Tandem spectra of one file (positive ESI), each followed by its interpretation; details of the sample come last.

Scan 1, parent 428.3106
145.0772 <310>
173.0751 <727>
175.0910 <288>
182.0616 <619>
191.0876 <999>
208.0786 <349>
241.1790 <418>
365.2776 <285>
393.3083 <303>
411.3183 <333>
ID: No confident match or formula. It comes off at 6.1 min.

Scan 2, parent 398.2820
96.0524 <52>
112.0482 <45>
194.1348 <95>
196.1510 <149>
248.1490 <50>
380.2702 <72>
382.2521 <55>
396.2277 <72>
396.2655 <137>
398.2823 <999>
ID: Precursor loses H2O to 380.2702. It comes off at 3.4 min.

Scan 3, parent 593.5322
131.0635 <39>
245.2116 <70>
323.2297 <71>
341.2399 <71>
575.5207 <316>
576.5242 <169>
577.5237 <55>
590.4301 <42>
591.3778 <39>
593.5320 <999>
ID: Precursor loses H2O to 575.5207. It comes off at 6.0 min.

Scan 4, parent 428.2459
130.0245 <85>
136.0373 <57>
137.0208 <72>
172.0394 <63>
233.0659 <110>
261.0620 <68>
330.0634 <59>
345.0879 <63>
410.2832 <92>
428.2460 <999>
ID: Unassigned. It comes off at 4.2 min.

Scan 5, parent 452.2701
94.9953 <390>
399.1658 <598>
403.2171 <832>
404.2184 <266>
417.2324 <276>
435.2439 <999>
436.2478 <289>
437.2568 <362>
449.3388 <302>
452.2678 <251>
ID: Precursor loses NH3 to 435.2439, H2O + NH3 to 417.2324. It comes off at 4.1 min.

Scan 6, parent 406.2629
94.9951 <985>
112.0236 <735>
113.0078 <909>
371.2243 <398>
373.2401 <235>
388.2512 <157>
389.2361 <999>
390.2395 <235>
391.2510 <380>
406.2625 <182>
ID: Precursor loses NH3 to 389.2361, H2O to 388.2512, H2O + NH3 to 371.2243. It comes off at 4.2 min.

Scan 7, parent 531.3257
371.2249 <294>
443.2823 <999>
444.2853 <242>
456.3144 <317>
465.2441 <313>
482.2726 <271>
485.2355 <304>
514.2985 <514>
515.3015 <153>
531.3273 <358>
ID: Precursor loses NH3 to 514.2985. It comes off at 3.9 min.

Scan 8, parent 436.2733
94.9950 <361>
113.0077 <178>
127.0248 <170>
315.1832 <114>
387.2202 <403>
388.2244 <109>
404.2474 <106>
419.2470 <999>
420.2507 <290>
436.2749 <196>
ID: Precursor loses NH3 to 419.2470, CH4O to 404.2474. It comes off at 4.5 min.

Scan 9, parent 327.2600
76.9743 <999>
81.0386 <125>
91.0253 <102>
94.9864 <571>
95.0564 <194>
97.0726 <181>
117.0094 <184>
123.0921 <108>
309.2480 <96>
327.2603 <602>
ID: Fragments with one fitting formula: 123.0921 C7H11N2+. It comes off at 5.6 min.

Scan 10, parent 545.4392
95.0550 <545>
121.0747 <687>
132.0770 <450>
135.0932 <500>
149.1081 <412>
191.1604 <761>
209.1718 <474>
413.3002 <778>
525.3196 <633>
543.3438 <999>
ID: Not annotated. It comes off at 6.1 min.

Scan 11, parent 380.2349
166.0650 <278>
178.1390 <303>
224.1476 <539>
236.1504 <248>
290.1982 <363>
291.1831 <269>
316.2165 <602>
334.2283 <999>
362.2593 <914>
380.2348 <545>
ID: Precursor loses CH2O2 to 334.2283. It comes off at 4.6 min.

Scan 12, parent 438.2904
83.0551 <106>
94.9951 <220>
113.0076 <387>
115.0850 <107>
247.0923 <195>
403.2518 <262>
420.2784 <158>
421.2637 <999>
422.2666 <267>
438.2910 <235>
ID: Ranked ion formulas (unconfirmed): C21H44NO6S+ 0.17. Precursor loses NH3 to 421.2637, H2O to 420.2784, H2O + NH3 to 403.2518. It comes off at 4.2 min.

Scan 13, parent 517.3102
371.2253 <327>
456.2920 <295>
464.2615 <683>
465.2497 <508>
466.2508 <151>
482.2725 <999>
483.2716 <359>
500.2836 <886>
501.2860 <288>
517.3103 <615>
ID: Precursor loses NH3 to 500.2836, H2O + NH3 to 482.2725. It comes off at 3.7 min.

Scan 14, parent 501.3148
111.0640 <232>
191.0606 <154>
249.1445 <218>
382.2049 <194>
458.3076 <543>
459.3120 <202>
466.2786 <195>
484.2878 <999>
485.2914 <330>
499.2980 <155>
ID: Precursor loses NH3 to 484.2878, HNCO to 458.3076. It comes off at 3.7 min.

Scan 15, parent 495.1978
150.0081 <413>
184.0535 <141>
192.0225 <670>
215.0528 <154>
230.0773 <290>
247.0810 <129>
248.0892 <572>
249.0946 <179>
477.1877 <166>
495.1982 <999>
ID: Precursor loses H2O to 477.1877. It comes off at 4.9 min.

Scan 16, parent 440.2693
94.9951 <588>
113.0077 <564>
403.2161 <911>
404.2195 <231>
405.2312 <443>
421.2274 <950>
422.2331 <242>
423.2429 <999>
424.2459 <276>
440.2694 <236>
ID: Ranked ion formulas (unconfirmed): C20H42NO7S+ 0.71. Top candidate: [M+NH4]+ of C20H38O7S. If C20H42NO7S+: fragments: 423.2429 C20H39O7S+, 405.2312 C20H37O6S+, 113.0077 CH5O6+, 94.9951 C5H3S+. Precursor loses NH3 to 423.2429, H2O + NH3 to 405.2312. It comes off at 3.6 min.

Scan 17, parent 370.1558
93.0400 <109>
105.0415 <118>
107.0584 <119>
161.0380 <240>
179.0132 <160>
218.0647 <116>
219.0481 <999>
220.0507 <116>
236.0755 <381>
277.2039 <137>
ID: Ranked ion formulas (unconfirmed): C20H21FN3O3+ 0.14. It comes off at 3.9 min.

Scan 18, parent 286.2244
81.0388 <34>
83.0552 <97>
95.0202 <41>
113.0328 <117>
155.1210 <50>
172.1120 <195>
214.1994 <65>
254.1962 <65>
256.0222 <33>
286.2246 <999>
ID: Unknown. It comes off at 3.5 min.

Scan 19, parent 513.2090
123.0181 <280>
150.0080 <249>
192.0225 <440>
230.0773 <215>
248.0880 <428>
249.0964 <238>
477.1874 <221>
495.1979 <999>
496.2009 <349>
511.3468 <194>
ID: Precursor loses H2O to 495.1979, 2 H2O to 477.1874. Fragments with one fitting formula: 123.0181 C5H3N2O2+. It comes off at 5.0 min.

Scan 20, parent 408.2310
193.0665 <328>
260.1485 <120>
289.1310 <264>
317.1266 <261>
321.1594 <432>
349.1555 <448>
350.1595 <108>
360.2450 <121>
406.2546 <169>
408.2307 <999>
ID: Precursor loses C3H9N to 349.1555. It comes off at 3.4 min.

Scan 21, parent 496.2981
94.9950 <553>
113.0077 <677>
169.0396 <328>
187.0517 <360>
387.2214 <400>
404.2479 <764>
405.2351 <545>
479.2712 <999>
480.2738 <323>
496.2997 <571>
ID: Precursor loses NH3 to 479.2712, C3H9NO2 to 405.2351. It comes off at 3.9 min.

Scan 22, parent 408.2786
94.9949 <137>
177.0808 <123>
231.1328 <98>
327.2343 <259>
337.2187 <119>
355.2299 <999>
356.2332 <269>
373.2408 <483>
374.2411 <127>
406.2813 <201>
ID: Ranked ion formulas (unconfirmed): C20H42NO5S+ 0.35. Precursor loses H2O + NH3 to 373.2408. It comes off at 3.9 min.

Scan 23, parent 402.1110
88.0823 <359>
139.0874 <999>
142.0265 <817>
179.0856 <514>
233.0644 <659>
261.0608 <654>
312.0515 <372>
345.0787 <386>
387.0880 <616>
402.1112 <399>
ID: Ranked ion formulas (unconfirmed): C19H17FN3O6+ 0.32. Fragments with one fitting formula: 139.0874 C7H11N2O+. It comes off at 4.5 min.

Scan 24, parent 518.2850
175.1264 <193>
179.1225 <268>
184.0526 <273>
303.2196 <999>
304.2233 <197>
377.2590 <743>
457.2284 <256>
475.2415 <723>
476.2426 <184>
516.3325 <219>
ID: Unassigned. It comes off at 4.2 min.

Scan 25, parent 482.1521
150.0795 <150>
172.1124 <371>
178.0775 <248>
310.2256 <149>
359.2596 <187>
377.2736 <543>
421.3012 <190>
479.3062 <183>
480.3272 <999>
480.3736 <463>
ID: Fragments with one fitting formula: 172.1124 C12H14N+. It comes off at 3.7 min.

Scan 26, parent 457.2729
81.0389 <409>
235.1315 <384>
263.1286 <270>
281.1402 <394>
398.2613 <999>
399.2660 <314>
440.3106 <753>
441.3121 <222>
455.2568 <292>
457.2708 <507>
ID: Unknown. It comes off at 4.3 min.

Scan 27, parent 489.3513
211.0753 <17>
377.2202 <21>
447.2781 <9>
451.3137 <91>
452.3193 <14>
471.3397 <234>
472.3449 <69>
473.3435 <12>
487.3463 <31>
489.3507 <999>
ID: Ranked ion formulas (unconfirmed): C30H50O3P+ 0.09. Precursor loses H2O to 471.3397. It comes off at 6.0 min.

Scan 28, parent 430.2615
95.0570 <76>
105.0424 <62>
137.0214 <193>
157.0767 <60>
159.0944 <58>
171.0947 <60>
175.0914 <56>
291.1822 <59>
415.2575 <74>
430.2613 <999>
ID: Unknown. It comes off at 4.4 min.

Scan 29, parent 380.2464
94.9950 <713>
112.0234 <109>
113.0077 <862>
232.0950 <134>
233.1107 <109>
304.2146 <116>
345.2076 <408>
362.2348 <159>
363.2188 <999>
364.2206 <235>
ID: Precursor loses NH3 to 363.2188, H2O to 362.2348, H2O + NH3 to 345.2076. It comes off at 4.0 min.

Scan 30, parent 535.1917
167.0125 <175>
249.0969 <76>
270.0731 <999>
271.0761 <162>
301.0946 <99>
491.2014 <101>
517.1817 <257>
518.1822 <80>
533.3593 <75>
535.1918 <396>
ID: Ranked ion formulas (unconfirmed): C25H31N2O11+ 0.33. Precursor loses H2O to 517.1817, CO2 to 491.2014. It comes off at 5.0 min.

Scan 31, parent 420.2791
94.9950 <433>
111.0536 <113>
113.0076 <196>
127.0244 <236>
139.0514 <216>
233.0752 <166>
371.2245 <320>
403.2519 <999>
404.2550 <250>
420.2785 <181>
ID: Precursor loses NH3 to 403.2519. It comes off at 4.6 min.

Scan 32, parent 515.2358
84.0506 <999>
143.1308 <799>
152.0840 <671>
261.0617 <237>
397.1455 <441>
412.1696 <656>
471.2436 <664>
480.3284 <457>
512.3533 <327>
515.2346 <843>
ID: Precursor loses CO2 to 471.2436. It comes off at 3.9 min.

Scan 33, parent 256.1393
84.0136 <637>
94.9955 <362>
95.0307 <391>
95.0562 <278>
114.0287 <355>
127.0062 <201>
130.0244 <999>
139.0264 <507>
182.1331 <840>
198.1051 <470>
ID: Not annotated. It comes off at 3.4 min.

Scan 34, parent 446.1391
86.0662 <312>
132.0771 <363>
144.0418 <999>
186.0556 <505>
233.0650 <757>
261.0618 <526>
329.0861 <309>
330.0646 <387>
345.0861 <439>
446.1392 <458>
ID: No annotation. It comes off at 4.4 min.

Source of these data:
Organism or sample type: Clitocybe fragrans
Mass spectrometer: impact HD
Material: mushroom fruiting body tissue
Extract: methanol
Setting: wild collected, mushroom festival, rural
Study: Mount Pisgah Mushrooms 2019 Samples
Tags: Mushrooms, Mount Pisgah
